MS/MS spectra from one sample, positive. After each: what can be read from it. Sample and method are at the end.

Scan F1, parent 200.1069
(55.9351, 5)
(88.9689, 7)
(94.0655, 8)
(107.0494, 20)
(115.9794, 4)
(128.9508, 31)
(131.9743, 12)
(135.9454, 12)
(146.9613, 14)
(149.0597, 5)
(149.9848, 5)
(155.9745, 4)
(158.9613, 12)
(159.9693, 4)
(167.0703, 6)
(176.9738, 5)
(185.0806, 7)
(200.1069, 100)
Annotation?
Likely inorganic or metal-containing ion. Confidence 0.80. Elutes at 65 s.

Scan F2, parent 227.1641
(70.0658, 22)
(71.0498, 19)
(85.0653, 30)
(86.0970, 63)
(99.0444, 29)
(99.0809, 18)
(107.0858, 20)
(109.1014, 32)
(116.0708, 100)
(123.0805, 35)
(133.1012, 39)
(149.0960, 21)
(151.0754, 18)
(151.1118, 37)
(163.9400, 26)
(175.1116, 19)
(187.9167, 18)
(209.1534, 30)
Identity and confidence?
Precursor loses H2O to 209.1534. Fragments with one fitting formula: 151.1118 C10H15O+, 123.0805 C8H11O+, 109.1014 C8H13+, 107.0858 C8H11+, 99.0809 C6H11O+, 99.0444 C5H7O2+, 85.0653 C5H9O+, 71.0498 C4H7O+. No confident formula. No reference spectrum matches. Elutes at 65 s.

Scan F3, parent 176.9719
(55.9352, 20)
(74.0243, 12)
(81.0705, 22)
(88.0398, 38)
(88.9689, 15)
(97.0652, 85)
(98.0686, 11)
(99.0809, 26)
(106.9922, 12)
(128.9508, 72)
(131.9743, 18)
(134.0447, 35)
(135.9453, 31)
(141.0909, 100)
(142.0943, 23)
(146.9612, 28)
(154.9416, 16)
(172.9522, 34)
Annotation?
Reads as iron adduct ion (FeC3H7NO4+). Confidence 0.94. Elutes at 67 s.

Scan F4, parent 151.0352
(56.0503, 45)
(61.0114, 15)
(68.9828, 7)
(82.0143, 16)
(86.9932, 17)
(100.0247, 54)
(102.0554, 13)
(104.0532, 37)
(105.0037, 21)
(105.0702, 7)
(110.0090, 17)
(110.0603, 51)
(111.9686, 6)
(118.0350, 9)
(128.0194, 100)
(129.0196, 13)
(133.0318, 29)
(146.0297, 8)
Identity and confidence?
Reads as magnesium adduct ion (MgC5H7N2O2+). A better scan would help confirm this. Confidence 0.77. Elutes at 67 s.

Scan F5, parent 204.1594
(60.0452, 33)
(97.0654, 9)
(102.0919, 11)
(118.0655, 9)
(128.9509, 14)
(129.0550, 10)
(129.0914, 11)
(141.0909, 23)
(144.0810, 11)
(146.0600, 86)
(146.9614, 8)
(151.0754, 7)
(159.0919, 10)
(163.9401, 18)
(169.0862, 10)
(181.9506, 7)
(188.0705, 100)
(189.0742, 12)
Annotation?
Ion formula probably C10H22NO3+. A better scan would help confirm this. Some main peaks are unassigned, so the spectrum may be mixed. Elutes at 69 s.

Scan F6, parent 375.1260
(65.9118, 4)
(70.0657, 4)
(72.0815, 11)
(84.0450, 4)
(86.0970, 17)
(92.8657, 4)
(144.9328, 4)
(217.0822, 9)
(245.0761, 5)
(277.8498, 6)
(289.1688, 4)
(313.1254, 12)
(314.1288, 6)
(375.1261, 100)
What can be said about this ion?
Fragments with one fitting formula: 86.0970 C5H12N+, 84.0450 C4H6NO+, 70.0657 C4H8N+. Commonly read as 86.0970 (leucine or isoleucine immonium), 84.0450 (glutamate or glutamine fragment), 70.0657 (proline immonium), though other structures fit. No confident formula. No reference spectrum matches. Elutes at 70 s.

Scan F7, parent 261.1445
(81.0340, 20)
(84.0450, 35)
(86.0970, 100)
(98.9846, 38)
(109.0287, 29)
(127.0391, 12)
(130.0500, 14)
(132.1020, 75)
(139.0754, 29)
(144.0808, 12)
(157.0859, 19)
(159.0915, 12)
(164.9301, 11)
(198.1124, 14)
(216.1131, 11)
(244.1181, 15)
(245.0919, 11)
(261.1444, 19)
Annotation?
[M+H]+ of C11H20N2O5; a weak lead is gamma-Glutamylleucine, CC(C)CC(NC(=O)CCC(N)C(=O)O)C(=O)O or something close to it. Likely class: Carboxylic acids and derivatives. Confidence 0.56. Elutes at 71 s.
Peaks:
- 81.0340: C5H5O+
- 84.0450: C4H6NO+
- 86.0970: C5H12N+
- 109.0287: C6H5O2+
- 127.0391: C6H7O3+
- 130.0500: C5H8NO3+
- 132.1020: C6H14NO2+
- 139.0754: C8H11O2+
- 144.0808: C10H10N+
- 157.0859: C8H13O3+
- 159.0915: C10H11N2+
- 198.1124: C10H16NO3+
- 244.1181: C11H18NO5+
- 261.1444: precursor
Candidates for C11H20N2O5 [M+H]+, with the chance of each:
- 0.56 gamma-Glutamylleucine, CC(C)CC(NC(=O)CCC(N)C(=O)O)C(=O)O
- 0.09 gamma-Glu-Ile, CCC(C)C(NC(=O)CCC(N)C(=O)O)C(=O)O
- 0.35 other

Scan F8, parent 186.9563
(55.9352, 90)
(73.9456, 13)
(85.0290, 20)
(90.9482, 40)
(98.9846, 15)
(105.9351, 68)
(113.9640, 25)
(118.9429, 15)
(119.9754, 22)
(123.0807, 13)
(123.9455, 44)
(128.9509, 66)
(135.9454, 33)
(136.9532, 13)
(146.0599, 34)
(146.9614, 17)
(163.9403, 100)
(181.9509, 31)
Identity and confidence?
Likely inorganic or metal-containing ion. Confidence 0.80. Elutes at 71 s.

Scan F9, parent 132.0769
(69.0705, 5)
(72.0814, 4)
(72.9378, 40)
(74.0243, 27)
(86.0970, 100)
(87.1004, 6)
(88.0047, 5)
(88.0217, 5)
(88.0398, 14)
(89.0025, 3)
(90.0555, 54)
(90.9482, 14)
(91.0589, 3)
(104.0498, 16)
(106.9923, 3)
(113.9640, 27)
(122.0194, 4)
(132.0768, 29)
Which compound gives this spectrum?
Ion formula C4H10N3O2+; adduct and structure open. Elutes at 72 s.

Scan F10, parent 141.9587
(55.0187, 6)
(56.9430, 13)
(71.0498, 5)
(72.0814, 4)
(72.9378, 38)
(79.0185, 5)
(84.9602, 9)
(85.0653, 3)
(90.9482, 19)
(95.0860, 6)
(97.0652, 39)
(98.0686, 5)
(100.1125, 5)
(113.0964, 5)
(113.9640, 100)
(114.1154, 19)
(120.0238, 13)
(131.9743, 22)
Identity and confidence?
Reads as iron adduct ion (FeC3H4NO2+). Confidence 0.97. Elutes at 72 s.

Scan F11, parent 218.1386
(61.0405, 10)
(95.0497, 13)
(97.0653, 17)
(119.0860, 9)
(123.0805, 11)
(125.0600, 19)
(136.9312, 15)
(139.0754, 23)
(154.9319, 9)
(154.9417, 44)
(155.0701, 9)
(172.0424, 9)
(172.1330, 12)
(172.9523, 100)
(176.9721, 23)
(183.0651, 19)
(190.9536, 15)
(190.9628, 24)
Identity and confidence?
Ion C10H20NO4+, likely [M+NH4]+ of C10H16O4; structure open. Some main peaks are unassigned, so the spectrum may be mixed. Elutes at 73 s.

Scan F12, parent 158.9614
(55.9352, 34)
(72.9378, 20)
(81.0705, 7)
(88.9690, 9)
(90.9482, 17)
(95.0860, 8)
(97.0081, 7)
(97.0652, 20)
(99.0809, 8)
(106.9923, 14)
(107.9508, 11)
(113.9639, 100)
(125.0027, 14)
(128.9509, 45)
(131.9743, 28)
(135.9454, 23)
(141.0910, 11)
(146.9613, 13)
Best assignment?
Likely inorganic or metal-containing ion. Confidence 0.80. Elutes at 73 s.

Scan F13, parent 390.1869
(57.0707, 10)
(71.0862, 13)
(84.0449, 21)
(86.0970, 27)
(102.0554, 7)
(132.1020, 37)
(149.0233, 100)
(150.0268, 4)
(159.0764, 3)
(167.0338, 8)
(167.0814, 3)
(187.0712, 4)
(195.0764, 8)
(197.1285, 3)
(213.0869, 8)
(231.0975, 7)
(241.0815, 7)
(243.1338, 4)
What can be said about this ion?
[M+H]+ of C16H27N3O8; a weak lead is Glu-Glu-Ile, CCC(C)C(NC(=O)C(CCC(=O)O)NC(=O)C(N)CCC(=O)O)C(=O)O or something close to it. Likely class: Polypeptides. Confidence 0.51. Elutes at 76 s.
Peaks:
- 57.0707: C4H9+
- 71.0862: C5H11+
- 84.0449: C4H6NO+
- 86.0970: C5H12N+
- 102.0554: C4H8NO2+
- 132.1020: C6H14NO2+
- 149.0233: C8H5O3+
- 167.0338: C8H7O4+
- 187.0712: C7H11N2O4+
- 195.0764: C9H11N2O3+
- 213.0869: C9H13N2O4+
- 231.0975: C9H15N2O5+
- 241.0815: C10H13N2O5+
Candidates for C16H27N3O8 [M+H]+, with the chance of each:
- 0.30 Glu-Glu-Leu, CC(C)CC(NC(=O)C(CCC(=O)O)NC(=O)C(N)CCC(=O)O)C(=O)O
- 0.13 Glu-Glu-Ile, CCC(C)C(NC(=O)C(CCC(=O)O)NC(=O)C(N)CCC(=O)O)C(=O)O
- 0.57 other

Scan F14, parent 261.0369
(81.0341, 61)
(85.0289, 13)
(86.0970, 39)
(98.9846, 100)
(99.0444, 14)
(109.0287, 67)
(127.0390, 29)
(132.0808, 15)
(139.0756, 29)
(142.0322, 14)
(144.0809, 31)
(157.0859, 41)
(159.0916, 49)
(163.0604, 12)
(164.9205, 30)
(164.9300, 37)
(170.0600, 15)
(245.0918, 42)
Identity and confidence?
Precursor loses H3PO4 to 163.0604, C6H10O5 to 98.9846. Fragments with one fitting formula: 163.0604 C6H11O5+, 127.0390 C6H7O3+, 109.0287 C6H5O2+, 99.0444 C5H7O2+, 85.0289 C4H5O2+, 81.0341 C5H5O+. No confident formula. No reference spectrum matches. Elutes at 77 s.

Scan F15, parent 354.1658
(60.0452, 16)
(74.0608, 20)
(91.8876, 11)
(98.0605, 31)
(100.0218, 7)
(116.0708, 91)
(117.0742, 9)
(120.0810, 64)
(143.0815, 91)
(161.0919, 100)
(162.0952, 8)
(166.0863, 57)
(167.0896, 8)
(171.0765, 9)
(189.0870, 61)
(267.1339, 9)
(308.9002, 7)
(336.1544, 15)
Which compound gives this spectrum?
[M+H]+ of C16H23N3O6; probably Ser-Thr-Phe, CC(O)C(NC(=O)C(N)CO)C(=O)NC(Cc1ccccc1)C(=O)O or a near isomer. Likely class: Polypeptides. Confidence 0.72. Elutes at 79 s.
Peaks:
- 60.0452: C2H6NO+
- 74.0608: C3H8NO+
- 98.0605: C5H8NO+
- 116.0708: C5H10NO2+
- 120.0810: C8H10N+
- 143.0815: C6H11N2O2+
- 161.0919: C6H13N2O3+
- 166.0863: C9H12NO2+
- 171.0765: C7H11N2O3+
- 189.0870: C7H13N2O4+
- 267.1339: C13H19N2O4+
Candidates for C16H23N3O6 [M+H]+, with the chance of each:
- 0.72 Ser-Thr-Phe, CC(O)C(NC(=O)C(N)CO)C(=O)NC(Cc1ccccc1)C(=O)O
- 0.28 other

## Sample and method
Sample origin: Homo sapiens
Instrument: Q Exactive
Study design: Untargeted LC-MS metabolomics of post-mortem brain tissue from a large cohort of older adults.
Material: brain tissue
Dataset: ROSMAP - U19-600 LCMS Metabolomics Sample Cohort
Keywords: brain
